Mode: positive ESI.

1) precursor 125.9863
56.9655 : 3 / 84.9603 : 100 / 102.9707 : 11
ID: Probably not a sample metabolite as such: calcium adduct ion, CaC3H4NO2+. Retention time: 315 s.

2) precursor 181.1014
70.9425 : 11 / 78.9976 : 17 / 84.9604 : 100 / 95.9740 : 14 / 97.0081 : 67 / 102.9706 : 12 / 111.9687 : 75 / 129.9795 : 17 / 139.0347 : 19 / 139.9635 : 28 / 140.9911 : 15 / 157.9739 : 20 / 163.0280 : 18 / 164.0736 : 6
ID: Probably not a sample metabolite as such: calcium adduct ion, CaC8H17N2+. Retention time: 317 s.

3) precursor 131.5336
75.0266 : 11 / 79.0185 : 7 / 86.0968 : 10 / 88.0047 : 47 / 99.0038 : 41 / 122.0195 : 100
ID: Formula: undetermined. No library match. Retention time: 342 s.

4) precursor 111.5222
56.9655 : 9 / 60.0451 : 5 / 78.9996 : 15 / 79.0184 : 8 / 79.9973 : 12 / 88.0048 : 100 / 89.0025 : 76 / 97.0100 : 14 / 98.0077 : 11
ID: Formula: undetermined. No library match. Retention time: 350 s.

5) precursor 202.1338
59.0611 : 23 "C2H7N2+ (C10H9N lost)" / 128.9510 : 9 / 141.9589 : 2 / 144.0809 : 100 "C10H10N+ (C2H6N2 lost)" / 146.9614 : 2 / 148.0190 : 2 / 158.9618 : 3 / 202.1340 : 46 "precursor"
ID: Tentative composition C12H16N3+. Another ion of the same compound would help confirm this. Retention time: 358 s.

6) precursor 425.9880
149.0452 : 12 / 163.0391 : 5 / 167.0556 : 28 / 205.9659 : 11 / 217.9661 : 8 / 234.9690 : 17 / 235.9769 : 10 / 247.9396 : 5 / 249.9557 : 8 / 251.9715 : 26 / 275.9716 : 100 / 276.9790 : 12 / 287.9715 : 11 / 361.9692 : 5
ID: Reads as inorganic or metal-containing ion. Retention time: 368 s.

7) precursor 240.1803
55.0672 : 7 / 89.0603 : 38 "C4H9O2+ (C6H17NO3 lost)" / 93.0522 : 6 / 96.8693 : 6 / 133.0863 : 10 / 139.9634 : 13 / 163.0392 : 13 / 195.1227 : 100 "C8H19O5+ (C2H7N lost)" / 219.2422 : 6 / 220.8541 : 11
ID: Tentative composition C10H26NO5+. A better scan would help confirm this. Retention time: 372 s.
Possible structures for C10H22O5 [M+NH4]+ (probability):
  33% 3,6,9,12-Tetraoxatetradecan-1-ol, CCOCCOCCOCCOCCO
  67% none of these

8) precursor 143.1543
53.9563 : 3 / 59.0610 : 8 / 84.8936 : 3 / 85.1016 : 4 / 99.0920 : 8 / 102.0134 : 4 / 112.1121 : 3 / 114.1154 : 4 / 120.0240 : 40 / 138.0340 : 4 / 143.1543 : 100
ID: Ion C8H19N2+, likely [M+H]+ of C8H18N2; structure open. Retention time: 395 s.

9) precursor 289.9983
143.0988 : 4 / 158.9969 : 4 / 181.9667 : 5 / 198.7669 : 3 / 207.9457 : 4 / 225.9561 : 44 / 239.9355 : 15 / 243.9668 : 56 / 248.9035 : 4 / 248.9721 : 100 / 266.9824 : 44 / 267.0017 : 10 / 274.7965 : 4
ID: Reads as inorganic or metal-containing ion. Retention time: 398 s.

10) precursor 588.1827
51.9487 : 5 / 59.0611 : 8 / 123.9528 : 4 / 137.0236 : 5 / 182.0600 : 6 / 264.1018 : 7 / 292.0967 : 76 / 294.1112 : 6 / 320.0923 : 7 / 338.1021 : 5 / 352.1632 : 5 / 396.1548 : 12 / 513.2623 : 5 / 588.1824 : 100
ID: Small ions: 59.0611 C2H7N2+. Candidate ion formulas, none certain: C27H30N3O12+ (score 0.24, explains 76%). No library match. Retention time: 408 s.

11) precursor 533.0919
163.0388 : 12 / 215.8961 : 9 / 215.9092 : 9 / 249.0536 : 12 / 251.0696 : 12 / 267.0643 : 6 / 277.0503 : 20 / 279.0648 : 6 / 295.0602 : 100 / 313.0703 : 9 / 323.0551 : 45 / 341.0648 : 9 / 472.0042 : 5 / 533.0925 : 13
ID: Candidate ion formulas, none certain: C16H27N2O14P2+ (score 0.19, explains 83%). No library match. Retention time: 417 s.

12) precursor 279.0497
57.0704 : 5 / 149.0234 : 20 "C8H5O3+ (C5H6O4 lost)" / 183.9120 : 7 / 193.0497 : 71 "C10H9O4+ (C3H2O3 lost)" / 213.9224 : 19 / 214.9224 : 29 / 219.0287 : 11 "C11H7O5+ (C2H4O2 lost)" / 231.9337 : 6 / 232.9329 : 10 / 233.0448 : 41 "C12H9O5+ (CH2O2 lost)" / 237.9086 : 5 / 237.9388 : 6 / 261.0392 : 100 "C13H9O6+ (H2O lost)" / 279.0499 : 10 "precursor"
ID: Ion C13H11O7+, likely [M+H]+ of C13H10O7; structure open. Retention time: 428 s.

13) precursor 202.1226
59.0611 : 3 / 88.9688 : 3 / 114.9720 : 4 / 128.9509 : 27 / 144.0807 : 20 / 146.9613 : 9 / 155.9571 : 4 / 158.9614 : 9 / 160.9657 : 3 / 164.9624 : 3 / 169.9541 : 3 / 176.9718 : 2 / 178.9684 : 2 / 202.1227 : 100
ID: Small ions: 144.0807 C10H10N+. Formula: undetermined. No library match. Retention time: 431 s.

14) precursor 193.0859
105.0703 : 23 "C8H9+ (C3H4O3 lost)" / 107.9602 : 9 / 111.0097 : 3 / 115.0545 : 4 / 128.0195 : 5 / 129.0201 : 10 / 133.0650 : 42 "C9H9O+ (C2H4O2 lost)" / 143.0605 : 4 / 151.9499 : 5 / 161.0598 : 100 "C10H9O2+ (CH4O lost)" / 169.9601 : 3 / 193.0868 : 14 "precursor"
ID: Tentative composition C11H13O3+. The call may need more than this one scan. Retention time: 435 s.

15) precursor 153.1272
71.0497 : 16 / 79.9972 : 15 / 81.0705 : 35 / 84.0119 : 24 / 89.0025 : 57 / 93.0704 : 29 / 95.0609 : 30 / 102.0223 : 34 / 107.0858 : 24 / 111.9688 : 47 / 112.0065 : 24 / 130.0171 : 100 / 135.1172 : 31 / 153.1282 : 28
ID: Ion C10H17O+, likely [M+H]+ of C10H16O; structure open. Retention time: 437 s.

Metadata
Source: Gossypium
Instrument: Q Exactive
Preparation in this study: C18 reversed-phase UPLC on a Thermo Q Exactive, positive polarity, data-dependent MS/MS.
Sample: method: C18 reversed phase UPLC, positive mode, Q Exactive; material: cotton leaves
Title: Massive Cotton pos gutcontent faeces
Accession: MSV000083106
